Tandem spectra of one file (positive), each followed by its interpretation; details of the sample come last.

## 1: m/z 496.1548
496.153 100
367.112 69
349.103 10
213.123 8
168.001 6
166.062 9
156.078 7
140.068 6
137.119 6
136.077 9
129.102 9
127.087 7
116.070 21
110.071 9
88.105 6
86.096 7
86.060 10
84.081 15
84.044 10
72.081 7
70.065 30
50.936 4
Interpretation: Tentative composition C20H23N7NaO7+. Confidence 0.52. Elutes at 1.0 min.
Peak assignments: m/z 70.065 C4H8N+; m/z 72.081 C4H10N+; m/z 84.044 C4H6NO+; m/z 84.081 C5H10N+; m/z 86.060 C4H8NO+; m/z 86.096 C5H12N+; m/z 110.071 C5H8N3+; m/z 116.070 C5H10NO2+; m/z 127.087 C6H11N2O+; m/z 129.102 C6H13N2O+; m/z 136.077 C8H10NO+; m/z 156.078 C9H11NNa+; m/z 168.001 C3H3N3NaO4+; m/z 213.123 C10H17N2O3+; m/z 367.112 C15H16N6NaO4+; m/z 496.153 C20H23N7NaO7+ precursor
Candidates for C20H23N7O7 [M+Na]+, with the chance of each: Folinic acid, Nc1nc(=O)c2c([nH]1)NCC(CNc1ccc(C(=O)NC(CCC(=O)O)C(=O)O)cc1)N2C=O (30%); 10-Formyltetrahydrofolate, Nc1nc2c(c(=O)[nH]1)NC(CN(C=O)c1ccc(C(=O)NC(CCC(=O)O)C(=O)O)cc1)CN2 (5%); other (65%)

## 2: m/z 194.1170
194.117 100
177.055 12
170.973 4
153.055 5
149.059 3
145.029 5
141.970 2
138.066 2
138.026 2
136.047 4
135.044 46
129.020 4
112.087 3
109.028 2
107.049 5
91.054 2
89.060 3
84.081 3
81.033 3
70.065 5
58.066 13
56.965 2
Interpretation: Likely formula C11H15NO2 ([M+H]+, ion C11H16NO2+). Confidence 0.82. Elutes at 1.0 min.
Peak assignments: m/z 58.066 C3H8N+; m/z 70.065 C4H8N+; m/z 81.033 C5H5O+; m/z 84.081 C5H10N+; m/z 91.054 C7H7+; m/z 107.049 C7H7O+ (C4H9NO lost); m/z 109.028 C6H5O2+ (C5H11N lost); m/z 135.044 C8H7O2+ (C3H9N lost); m/z 149.059 C9H9O2+ (C2H7N lost); m/z 194.117 C11H16NO2+ precursor

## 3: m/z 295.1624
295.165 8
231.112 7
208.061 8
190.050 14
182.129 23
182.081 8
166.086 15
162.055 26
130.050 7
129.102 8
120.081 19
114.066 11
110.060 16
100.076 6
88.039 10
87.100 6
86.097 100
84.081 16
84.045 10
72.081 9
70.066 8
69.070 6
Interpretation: Likely formula C15H22N2O4 ([M+H]+, ion C15H23N2O4+). Confidence 0.75. Elutes at 1.1 min.
Peak assignments: m/z 69.070 C5H9+; m/z 70.066 C4H8N+; m/z 72.081 C4H10N+; m/z 84.045 C4H6NO+; m/z 84.081 C5H10N+; m/z 86.097 C5H12N+; m/z 88.039 C3H6NO2+; m/z 100.076 C5H10NO+; m/z 110.060 C6H8NO+; m/z 120.081 C8H10N+; m/z 129.102 C6H13N2O+; m/z 130.050 C5H8NO3+; m/z 162.055 C9H8NO2+; m/z 166.086 C9H12NO2+; m/z 182.081 C9H12NO3+; m/z 208.061 C10H10NO4+ (C5H13N lost); m/z 231.112 C13H15N2O2+ (C2H8O2 lost); m/z 295.165 C15H23N2O4+ precursor

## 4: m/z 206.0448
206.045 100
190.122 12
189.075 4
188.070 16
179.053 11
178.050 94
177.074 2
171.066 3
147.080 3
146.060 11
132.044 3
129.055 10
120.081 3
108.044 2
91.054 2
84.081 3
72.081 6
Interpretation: Likely xanthurenic acid, O=C(O)c1cc(O)c2cccc(O)c2n1 (C10H7NO4, [M+H]+). Class: Quinolines and derivatives. Confidence 0.72. Elutes at 1.1 min.
Peak assignments: m/z 178.050 C9H8NO3+ (CO lost); m/z 206.045 C10H8NO4+ precursor
Candidates for C10H7NO4 [M+H]+, with the chance of each: xanthurenic acid, O=C(O)c1cc(O)c2cccc(O)c2n1 (72%); other (28%)

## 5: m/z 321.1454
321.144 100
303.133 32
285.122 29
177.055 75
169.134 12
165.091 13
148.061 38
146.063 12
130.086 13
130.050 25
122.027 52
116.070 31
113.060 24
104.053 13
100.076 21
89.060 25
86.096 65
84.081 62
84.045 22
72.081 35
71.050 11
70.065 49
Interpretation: Tentative composition C16H21N2O5+. This spectrum alone may not be enough to confirm it. Confidence 0.54. Elutes at 1.0 min.
Peak assignments: m/z 70.065 C4H8N+; m/z 71.050 C4H7O+; m/z 72.081 C4H10N+; m/z 84.045 C4H6NO+; m/z 84.081 C5H10N+; m/z 86.096 C5H12N+; m/z 89.060 C4H9O2+; m/z 100.076 C5H10NO+; m/z 113.060 C6H9O2+; m/z 116.070 C5H10NO2+; m/z 130.050 C5H8NO3+; m/z 130.086 C6H12NO2+; m/z 148.061 C5H10NO4+; m/z 165.091 C10H13O2+; m/z 169.134 C9H17N2O+; m/z 177.055 C10H9O3+; m/z 285.122 C16H17N2O3+ (2 H2O lost); m/z 303.133 C16H19N2O4+ (H2O lost); m/z 321.144 C16H21N2O5+ precursor

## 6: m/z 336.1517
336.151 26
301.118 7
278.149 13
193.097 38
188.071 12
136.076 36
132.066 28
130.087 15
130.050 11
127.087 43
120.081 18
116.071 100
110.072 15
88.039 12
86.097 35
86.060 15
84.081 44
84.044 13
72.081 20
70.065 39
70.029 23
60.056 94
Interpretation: Fragments with one fitting formula: 132.066 C5H10NO3+, 130.087 C6H12NO2+, 130.050 C5H8NO3+, 127.087 C6H11N2O+, 120.081 C8H10N+, 116.071 C5H10NO2+, 88.039 C3H6NO2+, 86.097 C5H12N+, 86.060 C4H8NO+, 84.081 C5H10N+, 84.044 C4H6NO+, 72.081 C4H10N+, 70.065 C4H8N+, 70.029 C3H4NO+. Possible markers: 120.081 (phenylalanine immonium), 86.097 (leucine or isoleucine immonium), 84.081 (lysine or pipecolate immonium). Candidate ion formulas, none certain: C17H20F2N3O2+, score 0.27. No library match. Elutes at 1.0 min.

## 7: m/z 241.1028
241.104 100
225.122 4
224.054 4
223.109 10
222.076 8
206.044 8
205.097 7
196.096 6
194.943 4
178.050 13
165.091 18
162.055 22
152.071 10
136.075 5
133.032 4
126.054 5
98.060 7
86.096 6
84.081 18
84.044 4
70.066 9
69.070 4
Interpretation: Fragments with one fitting formula: 70.066 C4H8N+. Possible markers: 70.066 (proline immonium). No formula scored well. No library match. Elutes at 1.0 min.

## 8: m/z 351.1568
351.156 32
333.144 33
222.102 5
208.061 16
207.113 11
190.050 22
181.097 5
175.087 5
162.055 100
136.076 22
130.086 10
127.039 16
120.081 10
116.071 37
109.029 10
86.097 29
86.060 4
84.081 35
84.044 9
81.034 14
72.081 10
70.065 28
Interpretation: Fragments with one fitting formula: 136.076 C8H10NO+, 127.039 C6H7O3+, 120.081 C8H10N+, 116.071 C5H10NO2+, 109.029 C6H5O2+, 86.097 C5H12N+, 84.081 C5H10N+, 84.044 C4H6NO+, 81.034 C5H5O+, 72.081 C4H10N+, 70.065 C4H8N+. Possible markers: 136.076 (tyrosine immonium), 86.097 (leucine or isoleucine immonium), 84.081 (lysine or pipecolate immonium). Candidate ion formulas, none certain: C17H23N2O6+, score 0.27. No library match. Elutes at 1.0 min.

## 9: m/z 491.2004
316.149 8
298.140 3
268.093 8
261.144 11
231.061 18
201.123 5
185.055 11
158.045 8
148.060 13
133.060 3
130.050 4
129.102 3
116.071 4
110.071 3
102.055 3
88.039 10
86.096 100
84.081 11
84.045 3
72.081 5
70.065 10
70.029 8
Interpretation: Likely formula C19H30N4O11 ([M+H]+, ion C19H31N4O11+). A better scan would help confirm this. Confidence 0.77. Elutes at 1.1 min.
Peak assignments: m/z 70.029 C3H4NO+; m/z 70.065 C4H8N+; m/z 72.081 C4H10N+; m/z 84.081 C5H10N+; m/z 86.096 C5H12N+; m/z 88.039 C3H6NO2+; m/z 116.071 C5H10NO2+; m/z 148.060 C5H10NO4+; m/z 158.045 C6H8NO4+; m/z 185.055 C7H9N2O4+; m/z 201.123 C9H17N2O3+; m/z 231.061 C8H11N2O6+; m/z 261.144 C11H21N2O5+; m/z 268.093 C11H14N3O5+; m/z 316.149 C13H22N3O6+

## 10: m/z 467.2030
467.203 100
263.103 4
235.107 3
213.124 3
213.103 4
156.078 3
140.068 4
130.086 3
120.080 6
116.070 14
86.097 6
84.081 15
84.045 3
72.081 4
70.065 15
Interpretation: Fragments with one fitting formula: 120.080 C8H10N+, 116.070 C5H10NO2+, 86.097 C5H12N+, 84.081 C5H10N+, 84.045 C4H6NO+, 72.081 C4H10N+, 70.065 C4H8N+. Possible markers: 120.080 (phenylalanine immonium), 86.097 (leucine or isoleucine immonium), 84.081 (lysine or pipecolate immonium). Candidate ion formulas, none certain: C22H31N2O9+, score 0.40. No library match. Elutes at 1.0 min.

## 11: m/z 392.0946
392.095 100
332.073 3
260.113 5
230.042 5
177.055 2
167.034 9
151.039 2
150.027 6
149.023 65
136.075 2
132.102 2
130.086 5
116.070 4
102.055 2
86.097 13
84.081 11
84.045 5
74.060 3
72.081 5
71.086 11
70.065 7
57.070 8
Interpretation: Fragments with one fitting formula: 116.070 C5H10NO2+, 86.097 C5H12N+, 84.081 C5H10N+, 84.045 C4H6NO+, 72.081 C4H10N+, 71.086 C5H11+, 70.065 C4H8N+, 57.070 C4H9+. Possible markers: 86.097 (leucine or isoleucine immonium), 84.081 (lysine or pipecolate immonium). Candidate ion formulas, none certain: C14H22N3O6S2+, score 0.17; C16H19NNaO9+, score 0.16. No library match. Elutes at 1.1 min.

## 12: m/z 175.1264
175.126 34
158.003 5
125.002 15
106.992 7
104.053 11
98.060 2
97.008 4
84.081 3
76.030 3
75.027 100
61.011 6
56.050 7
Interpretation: Likely formula C8H18N2S ([M+H]+, ion C8H19N2S+). Confidence 0.71. Elutes at 1.1 min.
Peak assignments: m/z 56.050 C3H6N+; m/z 61.011 C2H5S+; m/z 75.027 C3H7S+; m/z 104.053 C4H10NS+ (C4H9N lost); m/z 175.126 C8H19N2S+ precursor
Candidates for C8H18N2S [M+H]+, with the chance of each: N-(2-methylsulfanylethyl)piperidin-4-amine, CSCCNC1CCNCC1 (39%); other (61%)

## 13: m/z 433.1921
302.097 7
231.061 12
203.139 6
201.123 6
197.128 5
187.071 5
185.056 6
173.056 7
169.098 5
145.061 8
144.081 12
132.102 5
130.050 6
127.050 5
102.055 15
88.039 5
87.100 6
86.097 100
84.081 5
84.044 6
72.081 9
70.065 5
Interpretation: Tentative composition C17H29N4O9+. Confidence 0.54. Elutes at 1.0 min.
Peak assignments: m/z 70.065 C4H8N+; m/z 72.081 C4H10N+; m/z 84.044 C4H6NO+; m/z 84.081 C5H10N+; m/z 86.097 C5H12N+; m/z 88.039 C3H6NO2+; m/z 102.055 C4H8NO2+; m/z 127.050 C5H7N2O2+; m/z 130.050 C5H8NO3+; m/z 132.102 C6H14NO2+; m/z 144.081 C10H10N+; m/z 145.061 C5H9N2O3+; m/z 169.098 C8H13N2O2+; m/z 173.056 C6H9N2O4+; m/z 185.056 C7H9N2O4+; m/z 187.071 C7H11N2O4+; m/z 197.128 C10H17N2O2+; m/z 201.123 C9H17N2O3+; m/z 203.139 C9H19N2O3+; m/z 231.061 C8H11N2O6+; m/z 302.097 C11H16N3O7+

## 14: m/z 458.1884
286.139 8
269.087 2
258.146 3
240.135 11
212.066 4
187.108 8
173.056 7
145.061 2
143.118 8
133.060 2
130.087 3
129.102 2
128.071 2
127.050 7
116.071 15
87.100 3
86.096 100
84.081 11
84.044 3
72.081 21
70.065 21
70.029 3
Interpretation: Fragments with one fitting formula: 127.050 C5H7N2O2+, 116.071 C5H10NO2+, 86.096 C5H12N+, 84.081 C5H10N+, 72.081 C4H10N+, 70.065 C4H8N+. Possible markers: 86.096 (leucine or isoleucine immonium), 70.065 (proline immonium). No formula scored well. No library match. Elutes at 1.0 min.

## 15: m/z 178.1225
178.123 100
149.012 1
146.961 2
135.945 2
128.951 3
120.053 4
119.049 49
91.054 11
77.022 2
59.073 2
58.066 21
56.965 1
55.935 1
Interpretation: The ion is C11H16NO+. A better scan would help confirm this. Confidence 0.98. Elutes at 1.1 min.
Peak assignments: m/z 58.066 C3H8N+; m/z 91.054 C7H7+ (C4H9NO lost); m/z 119.049 C8H7O+ (C3H9N lost); m/z 178.123 C11H16NO+ precursor
Candidates for C11H16NO [M]+, with the chance of each: (2-formylphenyl)methyl-trimethylazanium, C[N+](C)(C)Cc1ccccc1C=O (34%); (3-formylphenyl)methyl-trimethylazanium, C[N+](C)(C)Cc1cccc(C=O)c1 (17%); trimethyl(phenacyl)azanium, C[N+](C)(C)CC(=O)c1ccccc1 (7%); (4-formylphenyl)methyl-trimethylazanium, C[N+](C)(C)Cc1ccc(C=O)cc1 (5%); other (37%)

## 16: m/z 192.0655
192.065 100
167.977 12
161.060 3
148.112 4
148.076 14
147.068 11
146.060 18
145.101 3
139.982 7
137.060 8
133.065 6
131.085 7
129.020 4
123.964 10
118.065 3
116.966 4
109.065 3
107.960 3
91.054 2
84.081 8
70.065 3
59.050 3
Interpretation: Likely formula C10H9NO3 ([M+H]+, ion C10H10NO3+). Confidence 0.82. Elutes at 1.0 min.
Peak assignments: m/z 91.054 C7H7+; m/z 109.065 C7H9O+ (C3HNO2 lost); m/z 118.065 C8H8N+ (C2H2O3 lost); m/z 133.065 C9H9O+ (CHNO2 lost); m/z 137.060 C8H9O2+ (C2HNO lost); m/z 146.060 C9H8NO+ (CH2O2 lost); m/z 147.068 C9H9NO+•; m/z 148.076 C9H10NO+ (CO2 lost); m/z 192.065 C10H10NO3+ precursor
Candidates for C10H9NO3 [M+H]+, with the chance of each: 5-hydroxyindole-3-acetic acid, O=C(O)Cc1c[nH]c2ccc(O)cc12 (11%); other (89%)

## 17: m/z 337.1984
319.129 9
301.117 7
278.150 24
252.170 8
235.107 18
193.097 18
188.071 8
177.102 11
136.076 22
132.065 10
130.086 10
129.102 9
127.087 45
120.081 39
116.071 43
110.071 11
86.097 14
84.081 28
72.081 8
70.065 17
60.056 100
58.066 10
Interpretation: Fragments with one fitting formula: 132.065 C5H10NO3+, 120.081 C8H10N+, 116.071 C5H10NO2+, 86.097 C5H12N+, 84.081 C5H10N+, 72.081 C4H10N+, 70.065 C4H8N+, 58.066 C3H8N+. Possible markers: 120.081 (phenylalanine immonium), 84.081 (lysine or pipecolate immonium), 70.065 (proline immonium). No formula scored well. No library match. Elutes at 1.0 min.

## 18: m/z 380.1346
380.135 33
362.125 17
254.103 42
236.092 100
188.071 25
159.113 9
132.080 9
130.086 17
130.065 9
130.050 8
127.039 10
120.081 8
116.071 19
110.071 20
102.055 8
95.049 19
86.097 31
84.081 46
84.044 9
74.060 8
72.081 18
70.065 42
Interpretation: Tentative composition C18H22NO8+. A better scan would help confirm this. Confidence 0.58. Elutes at 1.0 min.
Peak assignments: m/z 70.065 C4H8N+; m/z 72.081 C4H10N+; m/z 74.060 C3H8NO+; m/z 84.044 C4H6NO+; m/z 84.081 C5H10N+; m/z 86.097 C5H12N+; m/z 95.049 C6H7O+; m/z 102.055 C4H8NO2+; m/z 116.071 C5H10NO2+; m/z 120.081 C8H10N+; m/z 127.039 C6H7O3+; m/z 130.050 C5H8NO3+; m/z 130.065 C9H8N+; m/z 130.086 C6H12NO2+; m/z 132.080 C9H10N+; m/z 188.071 C11H10NO2+; m/z 236.092 C12H14NO4+; m/z 254.103 C12H16NO5+; m/z 362.125 C18H20NO7+ (H2O lost); m/z 380.135 C18H22NO8+ precursor

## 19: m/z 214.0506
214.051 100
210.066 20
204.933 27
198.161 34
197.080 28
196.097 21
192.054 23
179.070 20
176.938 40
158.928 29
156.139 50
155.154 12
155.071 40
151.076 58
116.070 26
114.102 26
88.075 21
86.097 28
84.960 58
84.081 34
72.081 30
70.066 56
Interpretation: The ion is C7H13NNaO3S+. Another ion of the same compound would help confirm this. Much of the strong signal is not assigned to this ion. Elutes at 1.1 min.

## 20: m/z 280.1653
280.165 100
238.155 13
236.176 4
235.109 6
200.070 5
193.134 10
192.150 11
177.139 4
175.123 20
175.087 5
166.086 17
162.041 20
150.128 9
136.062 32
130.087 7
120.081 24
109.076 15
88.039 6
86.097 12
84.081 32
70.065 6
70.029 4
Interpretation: The ion is C14H22N3O3+. Class: Carboxylic acids and derivatives. Confidence 0.98. Elutes at 1.1 min.
Peak assignments: m/z 70.029 C3H4NO+; m/z 70.065 C4H8N+; m/z 84.081 C5H10N+; m/z 86.097 C5H12N+; m/z 88.039 C3H6NO2+; m/z 109.076 C6H9N2+; m/z 120.081 C8H10N+; m/z 130.087 C6H12NO2+; m/z 150.128 C10H16N+; m/z 162.041 C8H6N2O2+•; m/z 166.086 C9H12NO2+; m/z 175.087 C10H11N2O+; m/z 175.123 C11H15N2+; m/z 177.139 C11H17N2+; m/z 192.150 C11H18N3+ (C3H4O3 lost); m/z 193.134 C11H17N2O+ (C3H5NO2 lost); m/z 236.176 C13H22N3O+ (CO2 lost); m/z 238.155 C12H20N3O2+ (C2H2O lost); m/z 280.165 C14H22N3O3+ precursor

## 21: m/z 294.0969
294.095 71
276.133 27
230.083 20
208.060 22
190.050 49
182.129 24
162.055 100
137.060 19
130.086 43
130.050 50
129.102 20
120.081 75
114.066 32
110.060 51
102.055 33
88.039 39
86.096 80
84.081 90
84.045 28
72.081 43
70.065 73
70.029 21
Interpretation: Losses from the precursor: C5H8O4 to 162.055. Candidate ion formulas, none certain: C14H16NO6+, score 0.68. Top candidate: [M+H]+ of C14H15NO6. If C14H16NO6+: fragments: 208.060 C10H10NO4+, 190.050 C10H8NO3+, 162.055 C9H8NO2+, 137.060 C8H9O2+, 130.086 C6H12NO2+, 130.050 C5H8NO3+, 120.081 C8H10N+, 110.060 C6H8NO+, 102.055 C4H8NO2+, 88.039 C3H6NO2+, 84.081 C5H10N+, 84.045 C4H6NO+, 72.081 C4H10N+, 70.065 C4H8N+, 70.029 C3H4NO+. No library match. Elutes at 1.0 min.

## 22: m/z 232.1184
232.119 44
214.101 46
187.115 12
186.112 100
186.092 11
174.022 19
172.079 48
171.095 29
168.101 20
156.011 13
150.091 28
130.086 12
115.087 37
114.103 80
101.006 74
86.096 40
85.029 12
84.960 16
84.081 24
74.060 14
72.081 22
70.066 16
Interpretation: Likely formula C10H17NO5 ([M+H]+, ion C10H18NO5+). Elutes at 1.1 min.

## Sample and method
Organism: Mus musculus
Mass spectrometer: Q Exactive
Preparation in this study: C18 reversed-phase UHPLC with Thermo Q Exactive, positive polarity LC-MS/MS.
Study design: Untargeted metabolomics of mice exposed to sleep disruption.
Treatment: sleep disruption (group not specified)
Method: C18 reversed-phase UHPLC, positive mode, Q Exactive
Strain: C57BL/6N
Dataset: ONR MouseStudy
MassIVE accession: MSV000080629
